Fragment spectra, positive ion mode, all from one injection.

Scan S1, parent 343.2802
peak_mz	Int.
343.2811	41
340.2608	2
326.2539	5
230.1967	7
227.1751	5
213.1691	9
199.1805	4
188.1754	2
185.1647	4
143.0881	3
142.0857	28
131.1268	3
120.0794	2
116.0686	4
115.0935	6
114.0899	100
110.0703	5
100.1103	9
Small ions: 100.1103 C6H14N+. Ranked ion formulas (unconfirmed): C21H35N4+, score 0.08. Observed at 297 s.

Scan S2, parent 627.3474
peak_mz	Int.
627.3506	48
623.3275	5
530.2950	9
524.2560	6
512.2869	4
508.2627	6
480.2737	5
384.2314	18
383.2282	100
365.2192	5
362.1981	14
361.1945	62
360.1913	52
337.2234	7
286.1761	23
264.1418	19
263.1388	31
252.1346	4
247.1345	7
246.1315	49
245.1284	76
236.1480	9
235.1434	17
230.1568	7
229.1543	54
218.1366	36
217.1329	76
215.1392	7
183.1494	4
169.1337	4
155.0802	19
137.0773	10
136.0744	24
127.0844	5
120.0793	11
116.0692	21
[M+H]+ of C32H46N6O7; a weak lead is Isoleucine, L-prolyl-phenylalanyl-prolylglycyl-prolyl-, CCC(C)C(NC(=O)C1CCCN1C(=O)CNC(=O)C1CCCN1C(=O)C(Cc1ccccc1)NC(=O)C1CCCN1)C(=O)O or something close to it. Likely class: Polypeptides. (p = 0.52). Observed at 320 s.
Ranked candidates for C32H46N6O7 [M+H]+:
  Isoleucine, L-prolyl-phenylalanyl-prolylglycyl-prolyl-, CCC(C)C(NC(=O)C1CCCN1C(=O)CNC(=O)C1CCCN1C(=O)C(Cc1ccccc1)NC(=O)C1CCCN1)C(=O)O: 0.35
  other: 0.65
Annotated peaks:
  627.3506 = C32H47N6O7+ precursor
  530.2950 = C27H40N5O6+
  365.2192 = C23H29N2O2+
  217.1329 = C13H17N2O+
  183.1494 = C10H19N2O+
  155.0802 = C7H11N2O2+
  136.0744 = C8H10NO+
  127.0844 = C6H11N2O+
  120.0793 = C8H10N+
  116.0692 = C5H10NO2+

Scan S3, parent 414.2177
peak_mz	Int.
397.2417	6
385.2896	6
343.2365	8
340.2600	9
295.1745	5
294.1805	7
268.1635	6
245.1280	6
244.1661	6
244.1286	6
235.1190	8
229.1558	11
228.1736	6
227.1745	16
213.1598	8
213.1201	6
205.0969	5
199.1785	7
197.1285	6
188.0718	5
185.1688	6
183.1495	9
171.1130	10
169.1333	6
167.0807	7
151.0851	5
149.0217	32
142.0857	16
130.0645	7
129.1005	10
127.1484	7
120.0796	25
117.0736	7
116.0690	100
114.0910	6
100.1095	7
Small ions: 130.0645 C9H8N+, 127.1484 C9H19+, 116.0690 C5H10NO2+, 100.1095 C6H14N+. Ranked ion formulas (unconfirmed): C23H32N3O2S+, score 0.18. Observed at 342 s.

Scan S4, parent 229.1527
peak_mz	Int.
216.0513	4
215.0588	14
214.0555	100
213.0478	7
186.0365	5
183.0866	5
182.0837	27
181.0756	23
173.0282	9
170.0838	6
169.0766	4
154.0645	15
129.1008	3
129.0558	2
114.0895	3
The ion is C11H21N2O3+. A better scan would help confirm this. Much of the strong signal is not assigned to this ion. Observed at 334 s.

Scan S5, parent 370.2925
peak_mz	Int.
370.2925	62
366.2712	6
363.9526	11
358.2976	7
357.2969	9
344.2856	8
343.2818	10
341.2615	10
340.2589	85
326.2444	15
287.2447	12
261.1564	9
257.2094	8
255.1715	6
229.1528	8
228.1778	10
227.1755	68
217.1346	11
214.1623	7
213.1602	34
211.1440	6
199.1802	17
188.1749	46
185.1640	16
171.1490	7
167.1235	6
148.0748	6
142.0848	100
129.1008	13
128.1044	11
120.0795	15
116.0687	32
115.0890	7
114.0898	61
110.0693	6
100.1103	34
Tentative composition C21H40NO4+. (p = 0.72). Observed at 328 s.
Annotated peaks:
  370.2925 = C21H40NO4+ precursor
  343.2818 = C20H39O4+
  257.2094 = C15H29O3+
  148.0748 = C9H10NO+
  142.0848 = C7H12NO2+
  128.1044 = C7H14NO+
  120.0795 = C8H10N+
  116.0687 = C5H10NO2+
  114.0898 = C6H12NO+
  100.1103 = C6H14N+

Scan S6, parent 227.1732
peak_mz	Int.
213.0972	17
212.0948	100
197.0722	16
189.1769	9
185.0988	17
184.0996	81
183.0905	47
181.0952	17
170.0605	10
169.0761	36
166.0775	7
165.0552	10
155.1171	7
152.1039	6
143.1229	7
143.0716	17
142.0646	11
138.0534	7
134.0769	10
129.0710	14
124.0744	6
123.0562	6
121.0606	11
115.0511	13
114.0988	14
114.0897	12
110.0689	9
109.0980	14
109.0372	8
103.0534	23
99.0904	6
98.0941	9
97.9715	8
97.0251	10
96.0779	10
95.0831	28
Small ions: 99.0904 C5H11N2+, 98.0941 C6H12N+. Observed at 307 s.

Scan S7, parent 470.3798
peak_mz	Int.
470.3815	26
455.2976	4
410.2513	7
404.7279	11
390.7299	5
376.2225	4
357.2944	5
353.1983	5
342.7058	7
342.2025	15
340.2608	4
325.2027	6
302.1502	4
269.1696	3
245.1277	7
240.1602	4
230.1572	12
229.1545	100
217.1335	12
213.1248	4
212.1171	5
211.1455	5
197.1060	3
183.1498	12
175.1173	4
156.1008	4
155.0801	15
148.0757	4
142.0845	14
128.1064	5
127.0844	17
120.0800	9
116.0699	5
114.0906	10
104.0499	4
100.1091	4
Small ions: 120.0800 C8H10N+, 116.0699 C5H10NO2+. Observed at 321 s.

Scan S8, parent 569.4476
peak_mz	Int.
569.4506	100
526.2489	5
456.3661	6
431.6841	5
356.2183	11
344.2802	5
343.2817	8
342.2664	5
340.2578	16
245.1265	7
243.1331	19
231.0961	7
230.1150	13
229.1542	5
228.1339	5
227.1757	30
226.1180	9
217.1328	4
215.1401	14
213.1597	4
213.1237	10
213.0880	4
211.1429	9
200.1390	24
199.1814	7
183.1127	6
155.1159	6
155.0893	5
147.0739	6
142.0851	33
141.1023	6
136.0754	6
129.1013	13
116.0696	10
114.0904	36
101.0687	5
Small ions: 116.0696 C5H10NO2+, 101.0687 C4H9N2O+. Ranked ion formulas (unconfirmed): C32H61N2O6+, score 0.12. Observed at 307 s.

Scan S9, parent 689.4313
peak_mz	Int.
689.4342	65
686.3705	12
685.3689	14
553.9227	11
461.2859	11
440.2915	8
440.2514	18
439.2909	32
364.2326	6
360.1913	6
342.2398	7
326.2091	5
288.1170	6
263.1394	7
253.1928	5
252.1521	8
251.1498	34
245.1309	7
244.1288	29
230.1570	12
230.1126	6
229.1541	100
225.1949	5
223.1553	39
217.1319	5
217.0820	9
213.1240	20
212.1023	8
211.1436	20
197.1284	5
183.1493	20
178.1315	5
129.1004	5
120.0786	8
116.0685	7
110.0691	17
C34H57N8O7+; most likely C34H56N8O7 as [M+H]+. No structure assigned. (p = 0.91). Observed at 334 s.
Ranked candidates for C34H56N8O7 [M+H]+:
  CC(C)CC(NC(=O)C1CCCN1C(=O)C(CC(C)C)NC(=O)C1CCCN1C(=O)C(CC(C)C)NC(=O)C(N)Cc1cnc[nH]1)C(=O)O: 0.28
  other: 0.72
Annotated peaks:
  689.4342 = C34H57N8O7+ precursor
  440.2514 = C25H34N3O4+
  253.1928 = C19H25+
  225.1949 = C13H25N2O+
  217.1319 = C13H17N2O+
  211.1436 = C11H19N2O2+
  183.1493 = C10H19N2O+
  178.1315 = C10H16N3+
  129.1004 = C6H13N2O+
  120.0786 = C8H10N+
  110.0691 = C5H8N3+

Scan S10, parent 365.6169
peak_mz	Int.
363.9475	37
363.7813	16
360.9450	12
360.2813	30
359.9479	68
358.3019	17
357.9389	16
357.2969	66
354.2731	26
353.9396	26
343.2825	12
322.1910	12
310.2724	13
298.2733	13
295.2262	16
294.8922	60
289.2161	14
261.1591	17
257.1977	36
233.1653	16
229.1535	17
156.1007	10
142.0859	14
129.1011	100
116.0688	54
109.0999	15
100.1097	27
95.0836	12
Small ions: 116.0688 C5H10NO2+, 100.1097 C6H14N+. Observed at 332 s.

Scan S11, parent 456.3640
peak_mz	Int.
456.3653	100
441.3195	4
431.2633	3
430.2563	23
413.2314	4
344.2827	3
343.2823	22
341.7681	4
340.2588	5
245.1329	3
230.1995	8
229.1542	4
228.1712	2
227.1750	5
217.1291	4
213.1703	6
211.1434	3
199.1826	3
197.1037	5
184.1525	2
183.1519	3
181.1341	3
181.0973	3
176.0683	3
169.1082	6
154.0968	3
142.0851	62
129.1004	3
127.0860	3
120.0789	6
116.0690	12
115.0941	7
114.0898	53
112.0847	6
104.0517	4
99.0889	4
Small ions: 116.0690 C5H10NO2+, 99.0889 C5H11N2+. Observed at 301 s.

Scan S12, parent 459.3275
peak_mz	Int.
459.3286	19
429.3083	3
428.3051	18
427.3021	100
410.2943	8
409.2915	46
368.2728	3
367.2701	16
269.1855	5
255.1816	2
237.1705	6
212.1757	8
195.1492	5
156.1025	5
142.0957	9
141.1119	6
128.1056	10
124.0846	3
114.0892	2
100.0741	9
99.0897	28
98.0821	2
Neutral losses: CH4O to 427.3021. Small ions: 99.0897 C5H11N2+. Observed at 294 s.

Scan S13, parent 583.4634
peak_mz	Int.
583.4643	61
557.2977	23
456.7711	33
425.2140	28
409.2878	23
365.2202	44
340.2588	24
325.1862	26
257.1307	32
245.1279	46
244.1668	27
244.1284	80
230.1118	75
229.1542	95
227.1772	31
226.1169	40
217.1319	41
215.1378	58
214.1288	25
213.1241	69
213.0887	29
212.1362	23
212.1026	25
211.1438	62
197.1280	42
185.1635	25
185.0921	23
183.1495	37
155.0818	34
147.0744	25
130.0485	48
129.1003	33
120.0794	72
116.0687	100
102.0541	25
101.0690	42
Small ions: 116.0687 C5H10NO2+, 102.0541 C4H8NO2+, 101.0690 C4H9N2O+. Ranked ion formulas (unconfirmed): C33H63N2O6+, score 0.08. Observed at 325 s.

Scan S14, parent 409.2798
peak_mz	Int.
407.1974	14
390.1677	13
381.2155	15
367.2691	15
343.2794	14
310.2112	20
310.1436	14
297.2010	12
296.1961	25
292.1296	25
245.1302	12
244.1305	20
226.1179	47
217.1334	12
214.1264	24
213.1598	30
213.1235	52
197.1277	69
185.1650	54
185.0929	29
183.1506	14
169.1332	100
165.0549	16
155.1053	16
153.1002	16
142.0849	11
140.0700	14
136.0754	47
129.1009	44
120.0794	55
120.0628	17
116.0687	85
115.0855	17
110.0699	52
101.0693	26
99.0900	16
Neutral losses: C2H2O to 367.2691. Small ions: 120.0628 C4H10NO3+, 116.0687 C5H10NO2+, 115.0855 C5H11N2O+, 101.0693 C4H9N2O+, 99.0900 C5H11N2+. Observed at 298 s.

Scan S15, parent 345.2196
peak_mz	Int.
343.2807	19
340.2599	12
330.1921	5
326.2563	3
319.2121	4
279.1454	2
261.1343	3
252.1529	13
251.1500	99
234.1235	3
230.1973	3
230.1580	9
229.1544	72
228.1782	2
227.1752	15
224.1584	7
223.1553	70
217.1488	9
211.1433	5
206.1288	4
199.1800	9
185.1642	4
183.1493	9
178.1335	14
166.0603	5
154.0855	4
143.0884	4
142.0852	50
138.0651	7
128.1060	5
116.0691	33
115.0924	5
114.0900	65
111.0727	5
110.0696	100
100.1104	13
Likely magnesium adduct ion: MgC13H34N2O5Na+. (p = 0.51). Observed at 333 s.

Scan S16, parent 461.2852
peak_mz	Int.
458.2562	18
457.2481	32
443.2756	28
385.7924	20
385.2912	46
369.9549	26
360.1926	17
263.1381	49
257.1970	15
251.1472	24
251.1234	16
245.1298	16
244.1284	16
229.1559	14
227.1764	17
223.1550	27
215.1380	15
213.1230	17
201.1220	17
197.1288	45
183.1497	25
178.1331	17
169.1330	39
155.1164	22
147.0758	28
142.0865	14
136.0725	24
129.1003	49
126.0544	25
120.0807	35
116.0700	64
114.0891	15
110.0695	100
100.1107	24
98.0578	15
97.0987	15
Neutral losses: H2O to 443.2756. Small ions: 142.0865 C7H12NO2+, 116.0700 C5H10NO2+, 100.1107 C6H14N+, 97.0987 C7H13+. Observed at 333 s.

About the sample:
Organism: Xenorhabdus
MS platform: impact
Preparation in this study: Bacterial culture extracts analysed by UPLC-HRMS on a Bruker impact QTOF instrument.
Data set: Xenorhabdus Photorhabdus GoetheUni
Repository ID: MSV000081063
